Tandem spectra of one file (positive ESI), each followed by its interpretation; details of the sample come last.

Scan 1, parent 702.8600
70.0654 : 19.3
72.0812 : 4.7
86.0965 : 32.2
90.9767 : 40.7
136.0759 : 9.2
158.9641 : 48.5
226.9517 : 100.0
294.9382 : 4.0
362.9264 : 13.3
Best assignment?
By mass alone: 136.0759 C8H10NO+, 86.0965 C5H12N+, 70.0654 C4H8N+. Formula: undetermined. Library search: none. RT 11.8 min.

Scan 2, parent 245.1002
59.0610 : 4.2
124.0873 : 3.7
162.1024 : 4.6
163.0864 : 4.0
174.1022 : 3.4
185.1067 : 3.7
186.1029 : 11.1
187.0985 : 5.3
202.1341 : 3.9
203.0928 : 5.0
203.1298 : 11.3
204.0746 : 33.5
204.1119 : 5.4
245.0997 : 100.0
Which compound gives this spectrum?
By mass alone: 174.1022 C10H12N3+, 162.1024 C9H12N3+, 59.0610 C2H7N2+. Formula: undetermined. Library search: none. RT 11.8 min.

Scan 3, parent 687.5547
57.0704 : 28.3 "C4H9+"
67.0545 : 18.9 "C5H7+"
71.0495 : 37.0 "C4H7O+"
71.0859 : 28.2 "C5H11+"
81.0701 : 32.1 "C6H9+"
83.0858 : 21.5 "C6H11+"
85.1015 : 10.5 "C6H13+"
90.9768 : 9.1
95.0859 : 39.7 "C7H11+"
109.1013 : 23.4 "C8H13+"
383.3179 : 12.2
405.2961 : 22.3 "C23H42NaO4+"
577.5199 : 9.4 "C37H69O4+"
687.5518 : 100.0 "C41H76NaO6+ precursor"
Identity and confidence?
C41H76NaO6+; most likely C41H76O6 as [M+Na]+. No structure assigned. Class: Glycerolipids. Estimated probability 0.97. RT 11.3 min.

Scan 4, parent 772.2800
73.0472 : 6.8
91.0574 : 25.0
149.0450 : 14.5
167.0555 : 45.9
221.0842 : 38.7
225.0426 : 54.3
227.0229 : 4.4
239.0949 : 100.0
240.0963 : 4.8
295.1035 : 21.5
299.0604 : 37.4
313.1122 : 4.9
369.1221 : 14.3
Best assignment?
Reads as siloxane background ion. Estimated probability 0.95. RT 11.7 min.

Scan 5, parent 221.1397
59.0609 : 15.7 "C2H7N2+"
109.0762 : 13.4 "C6H9N2+"
136.0871 : 16.8 "C7H10N3+ (loss of C4H7NO)"
156.9694 : 17.9
161.1073 : 20.8 "C10H13N2+ (loss of CH4N2O)"
162.1024 : 71.3 "C9H12N3+ (loss of C2H5NO)"
163.0864 : 25.3 "C9H11N2O+ (loss of C2H6N2)"
163.0983 : 22.0 "C8H11N4+ (loss of C3H6O)"
178.1329 : 14.7
179.0924 : 15.5 "C8H11N4O+ (loss of C3H6)"
179.1296 : 30.9 "C9H15N4+ (loss of C2H2O)"
180.1122 : 27.1
204.1135 : 20.0 "C11H14N3O+ (loss of NH3)"
221.1403 : 100.0 "C11H17N4O+ precursor"
What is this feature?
Best ion formula, uncertain: C11H17N4O+. Estimated probability 0.59. RT 11.8 min.

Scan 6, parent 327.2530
57.0704 : 53.2 "C4H9+"
67.0547 : 9.3 "C5H7+"
71.0495 : 100.0 "C4H7O+"
71.0858 : 46.4 "C5H11+"
81.0702 : 19.7 "C6H9+"
83.0857 : 10.5 "C6H11+"
85.1016 : 21.5 "C6H13+"
90.9766 : 40.5
95.0856 : 34.7 "C7H11+"
109.1014 : 29.9 "C8H13+"
183.1744 : 29.3 "C12H23O+"
235.8960 : 8.9
263.8906 : 29.8
327.2532 : 84.3 "C19H35O4+ precursor"
Which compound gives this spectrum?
Best ion formula, uncertain: C19H35O4+. RT 11.2 min.

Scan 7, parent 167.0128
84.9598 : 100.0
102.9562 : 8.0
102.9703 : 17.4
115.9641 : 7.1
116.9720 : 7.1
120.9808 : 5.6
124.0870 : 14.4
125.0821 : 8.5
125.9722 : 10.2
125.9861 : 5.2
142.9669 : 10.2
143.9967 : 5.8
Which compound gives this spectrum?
Reads as inorganic or metal-containing ion. Estimated probability 0.80. RT 11.9 min.

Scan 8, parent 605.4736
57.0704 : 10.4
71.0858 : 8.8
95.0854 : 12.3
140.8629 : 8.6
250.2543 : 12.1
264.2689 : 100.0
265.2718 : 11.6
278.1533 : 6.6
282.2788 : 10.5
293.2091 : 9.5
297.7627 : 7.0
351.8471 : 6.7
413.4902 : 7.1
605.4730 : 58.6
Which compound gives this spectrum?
By mass alone: 95.0854 C7H11+, 71.0858 C5H11+, 57.0704 C4H9+. Candidate ion formulas, none certain: C32H65N2O8+ (52% of fragment height). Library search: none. RT 11.5 min.

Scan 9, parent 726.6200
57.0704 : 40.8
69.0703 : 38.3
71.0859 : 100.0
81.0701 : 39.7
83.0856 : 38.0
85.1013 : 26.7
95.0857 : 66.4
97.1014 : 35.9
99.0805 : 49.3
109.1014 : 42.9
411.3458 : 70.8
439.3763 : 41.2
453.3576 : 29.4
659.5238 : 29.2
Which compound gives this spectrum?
By mass alone: 109.1014 C8H13+, 99.0805 C6H11O+, 97.1014 C7H13+, 95.0857 C7H11+, 85.1013 C6H13+, 83.0856 C6H11+, 81.0701 C6H9+, 71.0859 C5H11+, 69.0703 C5H9+, 57.0704 C4H9+. Formula: undetermined. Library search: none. RT 11.7 min.

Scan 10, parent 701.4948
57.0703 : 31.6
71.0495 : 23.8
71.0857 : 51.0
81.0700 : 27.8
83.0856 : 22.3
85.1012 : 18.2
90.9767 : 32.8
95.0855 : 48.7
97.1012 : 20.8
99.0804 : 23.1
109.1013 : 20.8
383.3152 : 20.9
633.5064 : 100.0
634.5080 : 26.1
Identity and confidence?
By mass alone: 109.1013 C8H13+, 99.0804 C6H11O+, 97.1012 C7H13+, 95.0855 C7H11+, 85.1012 C6H13+, 83.0856 C6H11+, 81.0700 C6H9+, 71.0857 C5H11+, 71.0495 C4H7O+, 57.0703 C4H9+. Formula: undetermined. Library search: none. RT 11.7 min.

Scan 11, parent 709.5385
67.0549 : 52.3 "C5H7+"
69.0702 : 33.9 "C5H9+"
71.0496 : 57.7 "C4H7O+"
81.0701 : 62.8 "C6H9+"
83.0857 : 35.8 "C6H11+"
93.0700 : 27.9 "C7H9+"
95.0857 : 58.6 "C7H11+"
109.1013 : 45.9 "C8H13+"
121.1016 : 27.8 "C9H13+"
135.1169 : 27.4 "C10H15+"
407.3163 : 28.7 "C25H43O4+"
409.3315 : 100.0 "C25H45O4+"
410.3353 : 28.2
411.3488 : 41.1 "C25H47O4+"
Best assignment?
Best ion formula, uncertain: C43H74NaO6+. RT 11.3 min.

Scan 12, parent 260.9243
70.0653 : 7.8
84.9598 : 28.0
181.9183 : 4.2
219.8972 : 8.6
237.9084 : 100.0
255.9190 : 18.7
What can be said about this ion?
Reads as inorganic or metal-containing ion. Estimated probability 0.80. RT 12.4 min.

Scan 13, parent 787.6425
57.0704 : 34.2 "C4H9+"
67.0546 : 22.8 "C5H7+"
69.0702 : 10.6 "C5H9+"
71.0860 : 36.8 "C5H11+"
81.0703 : 32.3 "C6H9+"
83.0858 : 25.9 "C6H11+"
85.1013 : 21.6 "C6H13+"
95.0857 : 34.5 "C7H11+"
97.1011 : 7.5 "C7H13+"
109.1016 : 9.4 "C8H13+"
293.2076 : 10.1
321.2405 : 100.0 "C18H34NaO3+"
531.4023 : 10.9 "C31H56NaO5+"
787.6392 : 34.7 "C47H88NaO7+ precursor"
Best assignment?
C47H88NaO7+; most likely C47H88O7 as [M+Na]+. No structure assigned. Estimated probability 0.83. RT 11.3 min.

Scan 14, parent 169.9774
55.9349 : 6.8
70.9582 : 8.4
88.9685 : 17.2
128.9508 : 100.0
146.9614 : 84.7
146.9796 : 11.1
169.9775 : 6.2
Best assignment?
Reads as inorganic or metal-containing ion. Estimated probability 0.80. RT 12.3 min.

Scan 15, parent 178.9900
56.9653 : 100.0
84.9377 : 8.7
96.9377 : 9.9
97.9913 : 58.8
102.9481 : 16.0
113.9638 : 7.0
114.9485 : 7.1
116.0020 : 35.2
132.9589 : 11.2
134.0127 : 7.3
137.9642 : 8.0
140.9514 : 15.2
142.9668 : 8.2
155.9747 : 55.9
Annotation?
Reads as inorganic or metal-containing ion. Estimated probability 0.80. RT 12.3 min.

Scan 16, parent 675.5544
57.0704 : 41.0 "C4H9+"
71.0494 : 32.4 "C4H7O+"
71.0858 : 35.3 "C5H11+"
81.0701 : 24.4 "C6H9+"
83.0856 : 18.0 "C6H11+"
85.1012 : 24.2 "C6H13+"
95.0855 : 36.0 "C7H11+"
97.1011 : 13.4 "C7H13+"
109.1011 : 21.5 "C8H13+"
383.3152 : 12.6
397.3310 : 15.6 "C24H45O4+"
405.2990 : 13.5 "C23H42NaO4+"
419.3141 : 13.6 "C24H44NaO4+"
675.5539 : 100.0 "C40H76NaO6+ precursor"
Annotation?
C40H76NaO6+; most likely C40H76O6 as [M+Na]+. No structure assigned. Class: Glycerolipids. Estimated probability 0.71. RT 11.4 min.

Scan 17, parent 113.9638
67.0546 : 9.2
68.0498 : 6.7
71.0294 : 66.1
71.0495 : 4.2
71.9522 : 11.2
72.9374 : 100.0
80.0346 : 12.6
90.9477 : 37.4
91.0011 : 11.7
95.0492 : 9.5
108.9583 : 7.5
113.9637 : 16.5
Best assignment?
Likely iron adduct ion: FeC2H4NO+. Estimated probability 0.97. RT 12.2 min.

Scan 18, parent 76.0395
56.9653 : 20.9
58.0292 : 36.5 "C2H4NO+ (loss of H2O)"
58.0655 : 3.6
76.0395 : 100.0 "C2H6NO2+ precursor"
Annotation?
Tentatively Glycine, NCC(=O)O or a related isomer (C2H5NO2, [M+H]+). Class: Carboxylic acids and derivatives. Estimated probability 0.53. RT 12.3 min.
Ranked candidates for C2H5NO2 [M+H]+: Glycine, NCC(=O)O (38%) | 2-hydroxyacetamide, NC(=O)CO (8%) | Acetohydroxamic acid, CC(=O)NO (4%) | not listed (50%)

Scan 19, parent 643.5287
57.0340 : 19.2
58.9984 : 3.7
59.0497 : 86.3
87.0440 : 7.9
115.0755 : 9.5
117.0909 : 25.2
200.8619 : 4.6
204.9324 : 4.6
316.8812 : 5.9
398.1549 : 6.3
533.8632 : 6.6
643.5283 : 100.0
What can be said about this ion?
Candidate ion formulas, none certain: C41H71O5+ (64% of fragment height). Top candidate: [M+H]+ of C41H70O5. Assuming C41H71O5+: fragments: 117.0909 C6H13O2+, 115.0755 C6H11O2+, 87.0440 C4H7O2+, 59.0497 C3H7O+, 57.0340 C3H5O+. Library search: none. RT 11.3 min.

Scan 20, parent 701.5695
57.0703 : 44.5 "C4H9+"
67.0546 : 22.9 "C5H7+"
69.0703 : 28.2 "C5H9+"
71.0494 : 39.7 "C4H7O+"
71.0859 : 41.3 "C5H11+"
81.0700 : 42.4 "C6H9+"
83.0857 : 33.1 "C6H11+"
85.1012 : 27.4 "C6H13+"
90.9765 : 23.4
95.0854 : 55.9 "C7H11+"
97.1013 : 19.2 "C7H13+"
109.1013 : 35.9 "C8H13+"
633.5063 : 71.3 "C37H70NaO6+ (loss of C5H8)"
701.5699 : 100.0 "C42H78NaO6+ precursor"
What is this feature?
Best ion formula, uncertain: C42H78NaO6+. RT 11.7 min.

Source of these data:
Source: Escherichia coli
Instrument: Q Exactive
Preparation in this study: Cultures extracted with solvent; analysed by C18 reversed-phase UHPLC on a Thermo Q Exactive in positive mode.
Method: C18 RP-UHPLC positive, Q Exactive
Data set: cheese cultures - Jan 2018
